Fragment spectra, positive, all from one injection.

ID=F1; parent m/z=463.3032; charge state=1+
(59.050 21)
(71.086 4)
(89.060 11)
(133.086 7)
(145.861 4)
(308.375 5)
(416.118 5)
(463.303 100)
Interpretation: Tentatively CCCCCCCCCc1ccc(OCCOCCOCCOCCOCCO)cc1 or a related isomer (C25H44O6, [M+Na]+). Class: Benzene and substituted derivatives. This ion alone may not settle the call. RT = 6.9 min.
Annotated peaks: 463.303 = precursor; 71.086 = C5H11+; 59.050 = C3H7O+

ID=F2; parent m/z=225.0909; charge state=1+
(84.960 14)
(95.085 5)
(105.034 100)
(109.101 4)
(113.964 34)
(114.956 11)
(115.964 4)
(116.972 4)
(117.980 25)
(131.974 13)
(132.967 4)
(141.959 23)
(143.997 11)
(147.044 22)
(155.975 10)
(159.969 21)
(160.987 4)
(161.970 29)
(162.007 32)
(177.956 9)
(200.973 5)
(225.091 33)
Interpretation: Tentatively Dibenzoylmethane, O=C(CC(=O)c1ccccc1)c1ccccc1 (C15H12O2, [M+H]+). Some main peaks are unassigned, so the spectrum may be mixed. RT = 6.5 min

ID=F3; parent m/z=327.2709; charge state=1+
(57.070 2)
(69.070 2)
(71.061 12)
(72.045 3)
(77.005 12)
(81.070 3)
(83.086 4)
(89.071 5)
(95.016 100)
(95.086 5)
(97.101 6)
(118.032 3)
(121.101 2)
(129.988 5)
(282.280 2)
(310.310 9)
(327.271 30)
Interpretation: Low-mass fragments fit 97.101 C7H13+, 71.061 C3H7N2+. RT = 7.1 min

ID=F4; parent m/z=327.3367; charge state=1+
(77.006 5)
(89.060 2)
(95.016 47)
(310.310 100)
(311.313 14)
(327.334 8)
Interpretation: Tentatively palmitoylputrescine, CCCCCCCCCCCCCCCC(=O)NCCCCN or a related isomer (C20H42N2O, [M+H]+). RT = 6.8 min.
Annotated peaks: 327.334 = precursor; 310.310 = C20H40NO+

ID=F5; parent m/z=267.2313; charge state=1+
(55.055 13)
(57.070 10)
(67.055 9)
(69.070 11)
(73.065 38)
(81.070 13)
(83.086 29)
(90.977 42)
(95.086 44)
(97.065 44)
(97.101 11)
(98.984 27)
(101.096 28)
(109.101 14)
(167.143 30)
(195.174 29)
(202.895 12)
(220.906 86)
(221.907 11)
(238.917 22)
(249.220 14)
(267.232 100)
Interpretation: Tentative composition C17H31O2+. RT = 7.5 min.
Annotated peaks: 267.232 = precursor; 249.220 = C17H29O+; 195.174 = C13H23O+; 167.143 = C11H19O+; 109.101 = C8H13+; 101.096 = C6H13O+; 97.101 = C7H13+; 97.065 = C6H9O+; 95.086 = C7H11+; 83.086 = C6H11+; 81.070 = C6H9+; 73.065 = C4H9O+; 69.070 = C5H9+; 67.055 = C5H7+; 57.070 = C4H9+; 55.055 = C4H7+
Possible structures for C17H30O2 [M+H]+ (probability): Hydroprene, CCOC(=O)C=C(C)C=CCC(C)CCCC(C)C, p=0.16; CCC(C)C1(C)COC(C2CCC(C)=CC2C)OC1, p=0.09; something else, p=0.75

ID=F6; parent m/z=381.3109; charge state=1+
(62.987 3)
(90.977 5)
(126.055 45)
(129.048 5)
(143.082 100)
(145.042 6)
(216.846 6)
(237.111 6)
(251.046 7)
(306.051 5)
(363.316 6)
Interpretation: Tentative composition C22H41N2O3+. RT = 7.5 min.
Annotated peaks: 143.082 = C6H11N2O2+; 126.055 = C6H8NO2+

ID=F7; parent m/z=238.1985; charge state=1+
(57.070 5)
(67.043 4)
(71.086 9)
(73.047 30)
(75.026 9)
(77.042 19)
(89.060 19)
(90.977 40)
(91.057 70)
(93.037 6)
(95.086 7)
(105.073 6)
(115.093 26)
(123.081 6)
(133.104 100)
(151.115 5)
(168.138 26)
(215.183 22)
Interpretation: No confident match or formula. RT = 7.1 min

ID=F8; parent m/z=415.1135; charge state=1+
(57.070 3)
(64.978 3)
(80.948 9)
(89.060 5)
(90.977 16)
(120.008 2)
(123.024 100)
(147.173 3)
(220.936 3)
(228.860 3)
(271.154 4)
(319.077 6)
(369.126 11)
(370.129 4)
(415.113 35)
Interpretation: Tentative composition C26H17F2O3+. RT = 7.2 min.
Possible structures for C26H16F2O3 [M+H]+ (probability): O=C(c1ccc(F)cc1)c1ccc(Oc2ccc(C(=O)c3ccc(F)cc3)cc2)cc1, p=0.14; O=C(c1ccc(F)cc1)c1ccc(Oc2ccccc2C(=O)c2ccc(F)cc2)cc1, p=0.07; O=C(c1ccc(Oc2ccc(C(=O)c3ccccc3F)cc2)cc1)c1ccccc1F, p=0.06; O=C(c1ccccc1F)c1ccccc1Oc1ccccc1C(=O)c1ccccc1F, p=0.05; O=C(c1ccc(Oc2ccccc2C(=O)c2ccccc2F)cc1)c1ccccc1F, p=0.04; something else, p=0.64

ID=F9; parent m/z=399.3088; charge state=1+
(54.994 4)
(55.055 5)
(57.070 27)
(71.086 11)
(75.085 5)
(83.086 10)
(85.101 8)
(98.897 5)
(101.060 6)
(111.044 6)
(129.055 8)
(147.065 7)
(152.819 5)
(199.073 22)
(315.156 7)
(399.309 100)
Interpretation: Tentative composition C21H44NaO5+. This ion alone may not settle the call. RT = 7.2 min.
Annotated peaks: 399.309 = precursor; 147.065 = C6H11O4+; 129.055 = C6H9O3+; 111.044 = C6H7O2+; 101.060 = C5H9O2+; 85.101 = C6H13+; 83.086 = C6H11+; 71.086 = C5H11+; 57.070 = C4H9+; 55.055 = C4H7+

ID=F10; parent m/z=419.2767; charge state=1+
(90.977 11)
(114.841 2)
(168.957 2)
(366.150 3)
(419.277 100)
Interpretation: Ion formula C23H40NaO5+; adduct and structure open. This ion alone may not settle the call. RT = 6.9 min

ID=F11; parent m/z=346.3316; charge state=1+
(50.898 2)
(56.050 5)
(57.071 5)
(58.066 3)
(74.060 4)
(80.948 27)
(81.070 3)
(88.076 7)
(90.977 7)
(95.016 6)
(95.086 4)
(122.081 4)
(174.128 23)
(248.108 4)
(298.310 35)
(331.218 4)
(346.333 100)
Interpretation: Ion formula C20H44NO3+; adduct and structure open. RT = 6.3 min

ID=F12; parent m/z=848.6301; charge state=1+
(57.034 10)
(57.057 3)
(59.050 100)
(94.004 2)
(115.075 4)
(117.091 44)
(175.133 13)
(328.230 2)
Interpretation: [M+NH4]+ of C42H86O15, probably CC(O)COC(C)COC(C)COC(C)COC(C)COC(C)COC(C)COC(C)COC(C)COC(C)COC(C)COC(C)COC(C)COC(C)CO. RT = 6.5 min.
Annotated peaks: 175.133 = C9H19O3+; 117.091 = C6H13O2+; 59.050 = C3H7O+; 57.034 = C3H5O+
Possible structures for C42H86O15 [M+NH4]+ (probability): CC(O)COC(C)COC(C)COC(C)COC(C)COC(C)COC(C)COC(C)COC(C)COC(C)COC(C)COC(C)COC(C)COC(C)CO, p=0.80; something else, p=0.20

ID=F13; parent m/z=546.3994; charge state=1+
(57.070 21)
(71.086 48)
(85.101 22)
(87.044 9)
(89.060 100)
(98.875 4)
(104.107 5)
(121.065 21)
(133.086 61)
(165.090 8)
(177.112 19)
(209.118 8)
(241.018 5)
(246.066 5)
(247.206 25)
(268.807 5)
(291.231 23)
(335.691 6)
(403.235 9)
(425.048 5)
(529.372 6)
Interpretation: Tentatively CCCCCCCCCc1ccc(OCCOCCOCCOCCOCCOCCOCCO)cc1 or a related isomer (C29H52O8, [M+NH4]+). RT = 6.8 min.
Annotated peaks: 529.372 = C29H53O8+; 403.235 = C20H35O8+; 291.231 = C19H31O2+; 247.206 = C17H27O+; 209.118 = C12H17O3+; 165.090 = C10H13O2+; 121.065 = C8H9O+; 87.044 = C4H7O2+; 85.101 = C6H13+; 71.086 = C5H11+; 57.070 = C4H9+
Possible structures for C29H52O8 [M+NH4]+ (probability): CCCCCCCCCc1ccc(OCCOCCOCCOCCOCCOCCOCCO)cc1, p=0.31; CCCCCCC(C)(C)c1ccc(OCCOCCOCCOCCOCCOCCOCCO)cc1, p=0.06; CCC(C)CCC(CC)c1ccc(OCCOCCOCCOCCOCCOCCOCCO)cc1, p=0.05; CC(C)CCCCCCc1ccc(OCCOCCOCCOCCOCCOCCOCCO)cc1, p=0.03; something else, p=0.55

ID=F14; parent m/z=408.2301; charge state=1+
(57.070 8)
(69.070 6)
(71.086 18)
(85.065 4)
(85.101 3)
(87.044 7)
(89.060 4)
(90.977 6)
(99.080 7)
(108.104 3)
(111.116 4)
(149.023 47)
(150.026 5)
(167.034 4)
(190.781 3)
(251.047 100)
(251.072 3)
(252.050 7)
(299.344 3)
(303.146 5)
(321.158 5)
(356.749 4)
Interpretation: Candidate ion formulas, none certain: C22H35NO4P+, score 0.16. Low-mass fragments fit 87.044 C4H7O2+, 71.086 C5H11+, 69.070 C5H9+, 57.070 C4H9+. RT = 7.5 min

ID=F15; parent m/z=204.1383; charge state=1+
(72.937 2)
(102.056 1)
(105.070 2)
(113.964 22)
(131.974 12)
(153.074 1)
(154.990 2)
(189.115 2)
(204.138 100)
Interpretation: Low-mass fragments fit 105.070 C8H9+. RT = 6.2 min

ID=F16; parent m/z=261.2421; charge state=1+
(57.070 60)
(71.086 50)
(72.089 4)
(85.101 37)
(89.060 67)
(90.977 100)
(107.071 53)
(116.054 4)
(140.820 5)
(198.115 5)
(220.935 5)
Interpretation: Ion formula C15H33O3+; adduct and structure open. Class: Organooxygen compounds. RT = 6.7 min.
Annotated peaks: 107.071 = C4H11O3+; 85.101 = C6H13+; 71.086 = C5H11+; 57.070 = C4H9+

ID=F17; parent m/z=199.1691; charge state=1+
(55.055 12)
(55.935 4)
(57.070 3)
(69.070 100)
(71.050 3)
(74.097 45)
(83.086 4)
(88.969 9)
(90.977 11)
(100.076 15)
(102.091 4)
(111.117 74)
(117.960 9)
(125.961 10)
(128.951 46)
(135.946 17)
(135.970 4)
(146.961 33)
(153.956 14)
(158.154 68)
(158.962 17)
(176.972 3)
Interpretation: Ion formula C12H23O2+; adduct and structure open. Some main peaks are unassigned, so the spectrum may be mixed. RT = 7.1 min

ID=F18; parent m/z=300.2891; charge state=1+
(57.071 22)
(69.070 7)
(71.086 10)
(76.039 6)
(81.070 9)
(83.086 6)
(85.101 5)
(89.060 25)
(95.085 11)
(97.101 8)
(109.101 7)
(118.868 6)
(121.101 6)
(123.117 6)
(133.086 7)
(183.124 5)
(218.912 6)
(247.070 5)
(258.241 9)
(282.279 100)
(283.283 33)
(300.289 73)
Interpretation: Likely formula C18H37NO2 ([M+H]+, ion C18H38NO2+). RT = 6.3 min.
Annotated peaks: 300.289 = precursor; 282.279 = C18H36NO+; 258.241 = C15H32NO2+; 123.117 = C9H15+; 121.101 = C9H13+; 109.101 = C8H13+; 97.101 = C7H13+; 95.085 = C7H11+; 85.101 = C6H13+; 83.086 = C6H11+; 81.070 = C6H9+; 76.039 = C2H6NO2+; 71.086 = C5H11+; 69.070 = C5H9+; 57.071 = C4H9+

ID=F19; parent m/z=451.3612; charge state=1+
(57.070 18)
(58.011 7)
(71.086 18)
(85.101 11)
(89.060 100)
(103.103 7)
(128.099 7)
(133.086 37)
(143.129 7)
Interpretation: Tentatively Hexaethylene glycol monododecyl ether, CCCCCCCCCCCCOCCOCCOCCOCCOCCOCCO or a related isomer (C24H50O7, [M+H]+). Class: Organooxygen compounds. RT = 7.1 min.
Annotated peaks: 85.101 = C6H13+; 71.086 = C5H11+; 57.070 = C4H9+
Possible structures for C24H50O7 [M+H]+ (probability): Hexaethylene glycol monododecyl ether, CCCCCCCCCCCCOCCOCCOCCOCCOCCOCCO, p=0.54; something else, p=0.46

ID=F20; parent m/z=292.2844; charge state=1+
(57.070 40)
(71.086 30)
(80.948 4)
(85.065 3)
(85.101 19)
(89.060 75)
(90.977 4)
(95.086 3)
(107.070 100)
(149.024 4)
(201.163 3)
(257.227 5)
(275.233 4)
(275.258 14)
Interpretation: Tentatively 2-(2-dodecoxyethoxy)ethanol, CCCCCCCCCCCCOCCOCCO or a related isomer (C16H34O3, [M+NH4]+). Class: Organooxygen compounds. RT = 7.1 min.
Annotated peaks: 275.258 = C16H35O3+; 107.070 = C4H11O3+; 85.101 = C6H13+; 71.086 = C5H11+; 57.070 = C4H9+
Possible structures for C16H34O3 [M+NH4]+ (probability): 2-(2-dodecoxyethoxy)ethanol, CCCCCCCCCCCCOCCOCCO, p=0.59; something else, p=0.41

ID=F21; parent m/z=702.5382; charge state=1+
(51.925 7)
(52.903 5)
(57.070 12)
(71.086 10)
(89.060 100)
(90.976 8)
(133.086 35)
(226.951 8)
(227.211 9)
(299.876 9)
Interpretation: Likely formula C35H72O12 ([M+NH4]+, ion C35H76NO12+). Class: Organooxygen compounds. RT = 7.4 min.
Annotated peaks: 133.086 = C6H13O3+; 89.060 = C4H9O2+; 71.086 = C5H11+; 57.070 = C4H9+
Possible structures for C35H72O12 [M+NH4]+ (probability): CCCCCCCCCCCCCOCCOCCOCCOCCOCCOCCOCCOCCOCCOCCOCCO, p=0.30; CC(C)CCCCCCCCCCOCCOCCOCCOCCOCCOCCOCCOCCOCCOCCOCCO, p=0.08; something else, p=0.62

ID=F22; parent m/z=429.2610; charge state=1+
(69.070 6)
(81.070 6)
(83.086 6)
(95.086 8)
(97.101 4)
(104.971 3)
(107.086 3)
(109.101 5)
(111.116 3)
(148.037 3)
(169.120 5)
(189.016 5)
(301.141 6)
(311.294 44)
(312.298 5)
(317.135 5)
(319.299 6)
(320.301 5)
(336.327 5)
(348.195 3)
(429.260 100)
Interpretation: Ion formula C24H38NaO5+; adduct and structure open. This ion alone may not settle the call. RT = 7.5 min

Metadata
This injection: a blank or control run
